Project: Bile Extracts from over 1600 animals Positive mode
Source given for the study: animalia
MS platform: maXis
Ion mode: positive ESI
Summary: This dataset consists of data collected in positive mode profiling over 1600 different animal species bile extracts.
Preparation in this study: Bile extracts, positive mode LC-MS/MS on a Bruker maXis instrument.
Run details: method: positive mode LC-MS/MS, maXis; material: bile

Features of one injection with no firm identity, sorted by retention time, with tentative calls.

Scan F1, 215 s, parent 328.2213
97.0290 103 C5H5O2+
110.0638 175
114.0630 162
116.0402 140
116.0694 999 C5H10NO2+
126.0518 130
129.1024 345 C6H13N2O+ loss of C10H17NO3
136.0794 102
142.1219 114 C8H16NO+ loss of C8H14N2O3
156.0807 219 C11H10N+ loss of C5H20N2O4
158.0904 126
169.0766 170 C11H9N2+ loss of C5H21NO4
183.1487 222 C10H19N2O+ loss of C6H11NO3
185.1641 541 C10H21N2O+ loss of C6H9NO3
186.1661 150
187.1336 208 C10H19O3+ loss of C6H11N3O
212.1245 115
216.0855 118
216.1205 101 C10H18NO4+ loss of C6H12N2
226.0844 112
227.1065 118
229.1579 216 C14H19N3+•
ID: C16H30N3O4+; most likely C16H29N3O4 as [M+H]+. No structure assigned.
Ranked candidates for C16H29N3O4 [M+H]+: Ile-Val-Pro, CCC(C)C(N)C(=O)NC(C(=O)N1CCCC1C(=O)O)C(C)C 15%; Val-Leu-Pro, CC(C)CC(NC(=O)C(N)C(C)C)C(=O)N1CCCC1C(=O)O 14%; Leu-Val-Pro, CC(C)CC(N)C(=O)NC(C(=O)N1CCCC1C(=O)O)C(C)C 11%; Val-Ile-Pro, CCC(C)C(NC(=O)C(N)C(C)C)C(=O)N1CCCC1C(=O)O 8%; other 52%

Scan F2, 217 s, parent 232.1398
96.0615 97
100.0495 130 C3H6N3O+ loss of C5H12N2O2
112.0874 128 C5H10N3+ loss of C3H8N2O3
115.0815 165
116.0704 999 C5H10NO2+ loss of C3H8N4O
117.0651 153 C4H9N2O2+ loss of C4H9N3O
128.0683 104
129.0620 101
129.1029 265 C6H13N2O+ loss of C2H5N3O2
130.0890 278
136.0742 104 C6H8N4+•
147.1114 290 C6H15N2O2+ loss of C2H3N3O
156.0688 128
157.0858 135
158.0939 587
159.0996 153
173.0916 354 C7H13N2O3+ loss of CH5N3
175.1172 741 C6H15N4O2+ loss of C2H3NO
197.1041 105 C8H13N4O2+ loss of H2O + NH3
215.1004 108
230.1528 311
232.1401 307 C8H18N5O3+ (precursor)
ID: [M+H]+ of C8H17N5O3; probably Gly-Arg, N=C(N)NCCCC(NC(=O)CN)C(=O)O or a near isomer. Class: Carboxylic acids and derivatives.
Ranked candidates for C8H17N5O3 [M+H]+: Gly-Arg, N=C(N)NCCCC(NC(=O)CN)C(=O)O 70%; other 30%

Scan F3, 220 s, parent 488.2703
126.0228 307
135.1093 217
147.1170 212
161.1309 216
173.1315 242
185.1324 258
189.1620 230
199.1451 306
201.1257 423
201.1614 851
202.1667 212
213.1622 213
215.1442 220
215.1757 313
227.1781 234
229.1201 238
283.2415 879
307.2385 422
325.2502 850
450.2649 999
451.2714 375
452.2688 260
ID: By mass alone: 147.1170 C11H15+. Formula: undetermined. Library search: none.
